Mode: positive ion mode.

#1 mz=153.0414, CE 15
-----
54.0322	9%
69.9315	6%
71.0430	7%
90.0435	8%
90.1162	5%
98.8952	11%
100.0306	9%
108.0193	4% "C4H2N3O+"
110.0311	8%
110.0364	20% "C4H4N3O+"
113.9616	7%
120.8684	15%
127.0879	7%
136.0140	100%
137.0180	14%
-----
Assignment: Tentatively Oxypurinol, O=c1nc2[nH][nH]cc-2c(=O)[nH]1 (C5H4N4O2, [M+H]+). This scan alone may not settle the call. (p = 0.54). RT 108 s.
Chance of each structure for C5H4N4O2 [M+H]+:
Oxypurinol, O=c1nc2[nH][nH]cc-2c(=O)[nH]1 0.54
3-hydroxy-7H-purin-6-one, O=c1ncn(O)c2nc[nH]c12 0.03
something else 0.43

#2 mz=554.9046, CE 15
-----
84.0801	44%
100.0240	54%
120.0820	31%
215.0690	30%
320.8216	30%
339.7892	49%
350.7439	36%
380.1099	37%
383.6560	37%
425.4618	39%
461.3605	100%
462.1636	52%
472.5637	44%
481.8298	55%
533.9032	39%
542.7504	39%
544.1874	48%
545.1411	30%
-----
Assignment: No confident formula. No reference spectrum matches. The spectrum may be mixed. RT 146 s.

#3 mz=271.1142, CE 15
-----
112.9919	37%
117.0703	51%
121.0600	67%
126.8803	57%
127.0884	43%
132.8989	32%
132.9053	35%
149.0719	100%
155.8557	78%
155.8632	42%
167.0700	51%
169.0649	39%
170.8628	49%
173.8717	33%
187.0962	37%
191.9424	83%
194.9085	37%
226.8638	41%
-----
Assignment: No confident formula. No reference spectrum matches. The spectrum may be mixed. RT 170 s.

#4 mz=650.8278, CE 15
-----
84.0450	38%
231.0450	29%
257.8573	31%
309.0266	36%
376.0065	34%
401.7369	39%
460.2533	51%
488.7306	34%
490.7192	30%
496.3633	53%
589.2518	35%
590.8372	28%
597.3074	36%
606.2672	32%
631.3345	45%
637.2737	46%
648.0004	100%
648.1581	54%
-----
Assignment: No confident formula. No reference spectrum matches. The spectrum may be mixed. RT 197 s.

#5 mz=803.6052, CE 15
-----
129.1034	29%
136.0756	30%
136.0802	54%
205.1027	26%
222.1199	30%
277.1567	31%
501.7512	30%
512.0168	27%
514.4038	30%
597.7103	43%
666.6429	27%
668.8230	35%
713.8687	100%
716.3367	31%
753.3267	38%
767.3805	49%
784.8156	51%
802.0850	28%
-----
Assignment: No confident formula. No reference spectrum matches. The spectrum may be mixed. RT 342 s.

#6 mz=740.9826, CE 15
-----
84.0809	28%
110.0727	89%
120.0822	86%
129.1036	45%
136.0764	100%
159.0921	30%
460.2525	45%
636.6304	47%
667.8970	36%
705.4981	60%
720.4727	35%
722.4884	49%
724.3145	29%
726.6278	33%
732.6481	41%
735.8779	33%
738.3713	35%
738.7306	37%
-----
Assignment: No confident formula. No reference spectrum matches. The spectrum may be mixed. RT 358 s.

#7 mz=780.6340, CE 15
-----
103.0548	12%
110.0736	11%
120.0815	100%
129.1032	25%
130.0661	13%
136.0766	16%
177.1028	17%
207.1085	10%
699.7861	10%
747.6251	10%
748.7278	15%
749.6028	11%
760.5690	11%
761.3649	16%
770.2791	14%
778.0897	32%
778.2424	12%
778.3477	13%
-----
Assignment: No confident formula. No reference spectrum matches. The spectrum may be mixed. RT 358 s.

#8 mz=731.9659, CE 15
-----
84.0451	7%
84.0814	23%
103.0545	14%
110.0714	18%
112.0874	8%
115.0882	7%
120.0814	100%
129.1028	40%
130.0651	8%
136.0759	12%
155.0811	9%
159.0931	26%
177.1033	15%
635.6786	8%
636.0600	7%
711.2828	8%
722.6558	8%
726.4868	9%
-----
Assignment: No confident formula. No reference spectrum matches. The spectrum may be mixed. RT 360 s.

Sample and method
Mass spectrometer: Waters SYNAPT G2-S
